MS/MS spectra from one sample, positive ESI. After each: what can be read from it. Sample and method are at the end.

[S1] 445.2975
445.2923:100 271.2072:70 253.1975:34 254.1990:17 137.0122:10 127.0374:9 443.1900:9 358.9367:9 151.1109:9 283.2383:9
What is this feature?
Ion formula probably C27H41O5+. A better scan would help confirm this. Confidence 0.79. Retention time: 4.3 min.
Fragment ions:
  m/z 127.0374 C6H7O3+
  m/z 151.1109 C10H15O+
  m/z 253.1975 C19H25+
  m/z 271.2072 C19H27O+
  m/z 445.2923 precursor

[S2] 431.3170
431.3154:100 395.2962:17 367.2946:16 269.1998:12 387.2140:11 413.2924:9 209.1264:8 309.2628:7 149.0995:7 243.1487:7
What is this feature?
Ion formula probably C27H43O4+. A better scan would help confirm this. Retention time: 4.3 min.

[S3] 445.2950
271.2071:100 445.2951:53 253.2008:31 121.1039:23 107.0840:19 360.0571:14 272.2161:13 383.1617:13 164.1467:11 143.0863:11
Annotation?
Ion formula probably C27H41O5+. Confidence 0.55. Retention time: 4.4 min.
Possible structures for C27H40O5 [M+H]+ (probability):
  CC12CCC3C(CC=C4CC(OC(=O)CCCCCCC(=O)O)CCC43C)C1CCC2=O: 25%
  none of these: 75%
Fragment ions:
  m/z 107.0840 C8H11+
  m/z 143.0863 C11H11+
  m/z 271.2071 C19H27O+
  m/z 445.2951 precursor

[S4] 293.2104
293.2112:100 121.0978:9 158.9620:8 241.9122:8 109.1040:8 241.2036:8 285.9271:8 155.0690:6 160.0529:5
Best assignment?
Ion formula probably C16H30NaO3+. Another ion of the same compound would help confirm this. Retention time: 4.4 min.

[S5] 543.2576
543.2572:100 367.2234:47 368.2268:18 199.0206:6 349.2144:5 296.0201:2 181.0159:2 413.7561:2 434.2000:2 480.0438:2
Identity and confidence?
Ion formula probably C28H40NaO9+. A better scan would help confirm this. Confidence 0.78. Retention time: 4.4 min.
Fragment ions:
  m/z 199.0206 C6H8NaO6+
  m/z 367.2234 C22H32NaO3+
  m/z 543.2572 precursor

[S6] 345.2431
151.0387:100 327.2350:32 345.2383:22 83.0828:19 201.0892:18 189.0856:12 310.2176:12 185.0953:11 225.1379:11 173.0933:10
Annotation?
Ion C22H33O3+, likely [M+H]+ of C22H32O3; structure open. Confidence 0.86. Retention time: 4.4 min.
Possible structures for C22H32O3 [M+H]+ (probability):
  anacardic acid diene, CCCC=CCC=CCCCCCCCc1cccc(O)c1C(=O)O: 19%
  2-hydroxy-6-pentadec-8-ynylbenzoic acid, CCCCCCC#CCCCCCCCc1cccc(O)c1C(=O)O: 7%
  2-hydroxy-6-pentadec-10-ynylbenzoic acid, CCCCC#CCCCCCCCCCc1cccc(O)c1C(=O)O: 4%
  none of these: 70%
Fragment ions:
  m/z 151.0387 C8H7O3+
  m/z 185.0953 C13H13O+
  m/z 201.0892 C13H13O2+
  m/z 327.2350 C22H31O2+ (H2O lost)

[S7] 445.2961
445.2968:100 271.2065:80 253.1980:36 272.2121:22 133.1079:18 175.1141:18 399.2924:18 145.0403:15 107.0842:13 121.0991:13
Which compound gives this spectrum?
Ion formula probably C27H41O5+. Retention time: 4.5 min.

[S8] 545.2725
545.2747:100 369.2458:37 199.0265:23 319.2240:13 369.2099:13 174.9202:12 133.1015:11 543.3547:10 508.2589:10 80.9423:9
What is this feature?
Ion formula probably C28H42NaO9+. A better scan would help confirm this. Retention time: 4.6 min.

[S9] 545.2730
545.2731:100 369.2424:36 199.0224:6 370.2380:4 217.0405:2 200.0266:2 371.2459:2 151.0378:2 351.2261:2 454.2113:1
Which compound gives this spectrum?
Ion C28H42NaO9+, likely [M+Na]+ of C28H42O9; structure open. Confidence 0.74. Retention time: 4.6 min.
Fragment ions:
  m/z 351.2261 C22H32NaO2+
  m/z 545.2731 precursor

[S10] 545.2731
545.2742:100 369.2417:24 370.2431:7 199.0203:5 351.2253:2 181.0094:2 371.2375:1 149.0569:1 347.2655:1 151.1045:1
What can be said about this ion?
Ion C28H42NaO9+, likely [M+Na]+ of C28H42O9; structure open. Confidence 0.74. Retention time: 4.6 min.
Fragment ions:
  m/z 149.0569 C7H10NaO2+
  m/z 181.0094 C6H6NaO5+
  m/z 199.0203 C6H8NaO6+
  m/z 545.2742 precursor

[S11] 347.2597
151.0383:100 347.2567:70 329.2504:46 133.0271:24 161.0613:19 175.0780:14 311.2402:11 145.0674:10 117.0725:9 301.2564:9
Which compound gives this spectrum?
[M+H]+ of C22H34O3; a weak lead is Ginkgolic acid, CCCCCCC=CCCCCCCCc1cccc(O)c1C(=O)O or something close to it. Class: Benzene and substituted derivatives. Confidence 0.63. Retention time: 4.6 min.
Possible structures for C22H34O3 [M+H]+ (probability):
  Ginkgolic acid, CCCCCCC=CCCCCCCCc1cccc(O)c1C(=O)O: 63%
  none of these: 37%
Fragment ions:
  m/z 133.0271 C8H5O2+
  m/z 151.0383 C8H7O3+
  m/z 161.0613 C10H9O2+
  m/z 311.2402 C22H31O+ (2 H2O lost)
  m/z 329.2504 C22H33O2+ (H2O lost)
  m/z 347.2567 precursor

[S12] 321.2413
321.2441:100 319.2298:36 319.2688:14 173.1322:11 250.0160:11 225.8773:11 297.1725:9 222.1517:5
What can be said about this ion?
The ion is C20H33O3+. A better scan would help confirm this. Retention time: 4.7 min.

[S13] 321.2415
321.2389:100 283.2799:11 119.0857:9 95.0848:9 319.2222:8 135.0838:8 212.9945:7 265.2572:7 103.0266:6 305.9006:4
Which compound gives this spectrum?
Ion formula probably C20H33O3+. A better scan would help confirm this. Retention time: 4.7 min.

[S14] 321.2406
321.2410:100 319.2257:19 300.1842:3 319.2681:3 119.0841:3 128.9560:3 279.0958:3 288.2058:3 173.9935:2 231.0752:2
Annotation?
The ion is C20H33O3+. A better scan would help confirm this. Retention time: 4.8 min.

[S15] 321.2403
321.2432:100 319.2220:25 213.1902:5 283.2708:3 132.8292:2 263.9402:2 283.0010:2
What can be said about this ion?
Ion formula probably C20H33O3+. A better scan would help confirm this. Retention time: 4.8 min.

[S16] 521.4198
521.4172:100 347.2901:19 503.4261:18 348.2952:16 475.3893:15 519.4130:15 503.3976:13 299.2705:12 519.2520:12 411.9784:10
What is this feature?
Ion formula probably C32H57O5+. A better scan would help confirm this. Retention time: 4.9 min.

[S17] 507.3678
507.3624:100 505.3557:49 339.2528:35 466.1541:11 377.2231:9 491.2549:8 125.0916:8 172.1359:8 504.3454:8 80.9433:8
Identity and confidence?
Ion formula probably C28H52NaO6+. A better scan would help confirm this. Retention time: 5.0 min.

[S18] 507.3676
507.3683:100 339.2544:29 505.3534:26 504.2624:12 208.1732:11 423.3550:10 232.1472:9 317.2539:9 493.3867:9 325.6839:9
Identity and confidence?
Ion formula probably C28H52NaO6+. A better scan would help confirm this. Retention time: 5.0 min.

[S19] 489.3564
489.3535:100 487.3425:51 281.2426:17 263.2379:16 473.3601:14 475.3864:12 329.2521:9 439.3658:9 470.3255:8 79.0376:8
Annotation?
The ion is C30H49O5+. A better scan would help confirm this. Retention time: 5.0 min.

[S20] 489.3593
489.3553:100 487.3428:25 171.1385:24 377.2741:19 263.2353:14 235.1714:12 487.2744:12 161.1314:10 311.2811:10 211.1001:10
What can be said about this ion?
The ion is C30H49O5+. A better scan would help confirm this. Retention time: 5.1 min.

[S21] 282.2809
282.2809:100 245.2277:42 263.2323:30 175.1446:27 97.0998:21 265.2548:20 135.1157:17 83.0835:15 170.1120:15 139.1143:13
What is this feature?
The ion is C18H36NO+. A better scan would help confirm this. Some main peaks are unassigned, so the spectrum may be mixed. Retention time: 5.2 min.

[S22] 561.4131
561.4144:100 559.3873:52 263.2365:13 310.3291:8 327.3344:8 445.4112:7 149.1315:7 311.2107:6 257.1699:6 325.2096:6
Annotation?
Ion formula probably C32H58NaO6+. A better scan would help confirm this. Retention time: 5.2 min.

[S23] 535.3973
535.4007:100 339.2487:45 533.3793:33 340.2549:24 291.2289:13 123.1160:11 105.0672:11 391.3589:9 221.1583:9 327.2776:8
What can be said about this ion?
Ion formula probably C32H55O6+. A better scan would help confirm this. Retention time: 5.3 min.

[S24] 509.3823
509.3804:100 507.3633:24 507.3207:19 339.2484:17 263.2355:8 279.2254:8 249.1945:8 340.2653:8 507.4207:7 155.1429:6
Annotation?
Ion formula probably C30H53O6+. A better scan would help confirm this. Retention time: 5.3 min.

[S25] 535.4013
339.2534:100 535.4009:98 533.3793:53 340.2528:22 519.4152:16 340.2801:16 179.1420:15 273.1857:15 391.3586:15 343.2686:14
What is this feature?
Ion formula probably C32H55O6+. A better scan would help confirm this. Retention time: 5.3 min.

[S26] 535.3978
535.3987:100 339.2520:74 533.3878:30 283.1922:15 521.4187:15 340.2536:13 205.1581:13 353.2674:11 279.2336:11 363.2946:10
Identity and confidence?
Ion formula probably C32H55O6+. A better scan would help confirm this. Confidence 0.74. Retention time: 5.3 min.
Fragment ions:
  m/z 205.1581 C14H21O+
  m/z 279.2336 C18H31O2+
  m/z 283.1922 C16H27O4+
  m/z 339.2520 C20H35O4+
  m/z 353.2674 C21H37O4+
  m/z 535.3987 precursor

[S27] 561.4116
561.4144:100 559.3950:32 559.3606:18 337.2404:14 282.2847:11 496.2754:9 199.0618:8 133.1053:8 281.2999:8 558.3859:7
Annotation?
Ion formula probably C32H58NaO6+. A better scan would help confirm this. Retention time: 5.3 min.

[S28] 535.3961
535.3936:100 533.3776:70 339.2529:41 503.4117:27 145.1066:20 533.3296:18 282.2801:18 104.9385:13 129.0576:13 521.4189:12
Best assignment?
Ion formula probably C32H55O6+. A better scan would help confirm this. Some main peaks are unassigned, so the spectrum may be mixed. Retention time: 5.3 min.

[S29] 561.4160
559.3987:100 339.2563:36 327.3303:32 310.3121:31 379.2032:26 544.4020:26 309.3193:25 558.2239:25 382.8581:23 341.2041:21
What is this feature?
Ion formula probably C32H58NaO6+. A better scan would help confirm this. Retention time: 5.3 min.

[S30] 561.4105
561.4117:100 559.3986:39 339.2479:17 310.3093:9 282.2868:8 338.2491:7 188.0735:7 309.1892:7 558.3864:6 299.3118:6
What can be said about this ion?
Ion formula probably C32H58NaO6+. A better scan would help confirm this. Retention time: 5.3 min.

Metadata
Source: Homo sapiens
Instrument: maXis
Preparation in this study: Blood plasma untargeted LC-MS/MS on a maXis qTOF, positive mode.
Material: blood plasma
Time: 240 min after dosing
Method: LC-MS/MS positive mode maXis
Treatment: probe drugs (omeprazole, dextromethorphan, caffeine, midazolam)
Clinical group: after antibiotics
Title: INN - Drug Metabolism Blood
Keywords: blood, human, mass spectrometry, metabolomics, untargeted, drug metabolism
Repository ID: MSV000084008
